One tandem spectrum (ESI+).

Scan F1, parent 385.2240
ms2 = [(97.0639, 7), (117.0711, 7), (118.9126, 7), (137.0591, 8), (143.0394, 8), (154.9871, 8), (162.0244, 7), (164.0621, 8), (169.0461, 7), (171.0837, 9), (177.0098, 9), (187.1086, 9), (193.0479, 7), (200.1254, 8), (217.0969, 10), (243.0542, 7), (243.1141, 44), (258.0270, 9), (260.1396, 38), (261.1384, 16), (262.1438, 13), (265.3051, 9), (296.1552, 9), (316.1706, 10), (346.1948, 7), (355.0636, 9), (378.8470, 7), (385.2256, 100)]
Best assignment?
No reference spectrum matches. Ranked ion formulas (unconfirmed): C21H29N4O3+, score 0.18. Small ions: 117.0711 C9H9+. tR 3.2 min.

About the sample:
Organism or sample type: Homo sapiens
MS platform: impact
Material: feces
Time: day 24
Extract: ethanol-water (9:1)
Method: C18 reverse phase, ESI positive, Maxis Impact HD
Clinical group: healthy
Title: Malawi Legume Study
Tags: Stool, metabolomics
